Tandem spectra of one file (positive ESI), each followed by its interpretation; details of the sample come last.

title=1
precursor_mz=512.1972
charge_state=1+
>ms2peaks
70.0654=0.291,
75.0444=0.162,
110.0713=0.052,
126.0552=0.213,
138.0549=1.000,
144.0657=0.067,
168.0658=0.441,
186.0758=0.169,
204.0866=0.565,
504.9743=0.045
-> Tentatively globo-H, CC(=O)NC1C(O)OC(CO)C(O)C1OC1OC(CO)C(O)C(O)C1OC1OC(C)C(O)C(O)C1O or a related isomer (C20H35NO15, [M+H-H2O]+). RT 187 s.
Assigned peaks: 70.0654: C4H8N+ | 75.0444: C3H7O2+ | 126.0552: C6H8NO2+ | 138.0549: C7H8NO2+ | 144.0657: C6H10NO3+ | 168.0658: C8H10NO3+ | 186.0758: C8H12NO4+ | 204.0866: C8H14NO5+
Chance of each structure for C20H35NO15 [M+H-H2O]+: globo-H, CC(=O)NC1C(O)OC(CO)C(O)C1OC1OC(CO)C(O)C(O)C1OC1OC(C)C(O)C(O)C1O 0.31 | Glycan Le-X Trisaccharide, CC(=O)NC1C(O)OC(CO)C(OC2OC(CO)C(O)C(O)C2O)C1OC1OC(C)C(O)C(O)C1O 0.08 | Glycan Le-A Trisaccharide, CC(=O)NC1C(O)OC(CO)C(OC2OC(C)C(O)C(O)C2O)C1OC1OC(CO)C(O)C(O)C1O 0.06 | none of these 0.55

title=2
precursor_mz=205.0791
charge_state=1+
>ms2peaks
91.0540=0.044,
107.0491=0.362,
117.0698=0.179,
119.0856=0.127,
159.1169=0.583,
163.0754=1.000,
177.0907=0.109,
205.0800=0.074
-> Small ions: 119.0856 C9H11+, 117.0698 C9H9+. RT 221 s.

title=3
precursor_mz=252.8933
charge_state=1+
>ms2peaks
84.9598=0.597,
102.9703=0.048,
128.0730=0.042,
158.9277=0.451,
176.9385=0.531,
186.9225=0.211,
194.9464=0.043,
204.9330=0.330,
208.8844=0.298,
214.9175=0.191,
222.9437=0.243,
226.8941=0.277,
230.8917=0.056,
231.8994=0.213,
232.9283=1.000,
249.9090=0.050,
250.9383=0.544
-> Likely inorganic or metal-containing ion. RT 724 s.

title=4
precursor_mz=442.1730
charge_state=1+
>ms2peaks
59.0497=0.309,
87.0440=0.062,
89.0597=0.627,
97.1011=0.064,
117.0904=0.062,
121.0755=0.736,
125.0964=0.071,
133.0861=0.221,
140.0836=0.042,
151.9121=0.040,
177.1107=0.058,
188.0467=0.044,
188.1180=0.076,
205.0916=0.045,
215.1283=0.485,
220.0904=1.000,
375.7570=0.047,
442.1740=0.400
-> Small ions: 133.0861 C6H13O3+, 125.0964 C8H13O+, 121.0755 C7H9N2+, 97.1011 C7H13+, 89.0597 C4H9O2+, 87.0440 C4H7O2+, 59.0497 C3H7O+. RT 257 s.

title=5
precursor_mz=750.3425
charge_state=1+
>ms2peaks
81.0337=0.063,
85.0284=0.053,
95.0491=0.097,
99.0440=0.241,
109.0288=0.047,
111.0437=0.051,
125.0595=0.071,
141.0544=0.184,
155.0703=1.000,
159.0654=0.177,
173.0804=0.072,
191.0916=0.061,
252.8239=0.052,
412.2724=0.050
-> Small ions: 155.0703 C8H11O3+, 99.0440 C5H7O2+, 95.0491 C6H7O+, 85.0284 C4H5O2+, 81.0337 C5H5O+. Ranked ion formulas (unconfirmed): C48H48NO7+ (84% of fragment height). RT 315 s.

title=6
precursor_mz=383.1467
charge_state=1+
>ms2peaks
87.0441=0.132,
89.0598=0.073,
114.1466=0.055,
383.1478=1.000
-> Best ion formula, uncertain: C20H24NaO6+. RT 214 s.
Assigned peaks: 87.0441: C4H7O2+ | 89.0598: C4H9O2+ | 383.1478: C20H24NaO6+ (precursor)

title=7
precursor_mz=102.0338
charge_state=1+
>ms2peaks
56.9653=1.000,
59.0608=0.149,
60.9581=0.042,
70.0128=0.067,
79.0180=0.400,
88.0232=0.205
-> Unassigned. RT 378 s.

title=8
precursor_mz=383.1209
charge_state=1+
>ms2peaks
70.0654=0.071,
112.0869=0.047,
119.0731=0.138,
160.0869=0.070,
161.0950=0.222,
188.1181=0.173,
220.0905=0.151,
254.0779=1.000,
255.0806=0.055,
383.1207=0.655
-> C18H20N2NaO6+; most likely C18H20N2O6 as [M+Na]+. No structure assigned. Another ion of the same compound would help confirm this. RT 175 s.
Assigned peaks: 70.0654: C4H8N+ | 119.0731: C8H9N+• | 254.0779: C13H13NNaO3+ | 383.1207: C18H20N2NaO6+ (precursor)

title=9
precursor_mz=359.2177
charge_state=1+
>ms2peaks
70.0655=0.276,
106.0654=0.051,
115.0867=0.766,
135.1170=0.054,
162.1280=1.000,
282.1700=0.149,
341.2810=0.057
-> C17H31N2O6+; most likely C17H27NO6 as [M+NH4]+. No structure assigned. Another ion of the same compound would help confirm this. RT 292 s.
Assigned peaks: 70.0655: C4H8N+ | 106.0654: C7H8N+ | 115.0867: C5H11N2O+ | 135.1170: C10H15+ | 162.1280: C11H16N+ | 282.1700: C15H24NO4+ (C2H7NO2 lost)

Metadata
Sample origin: Homo sapiens
Instrument: Q Exactive
Sample metadata: material: saliva; extract: 80% methanol; time: 19:00 h
Study: SEED - Saliva Dataset
Keywords: saliva, human, SEED
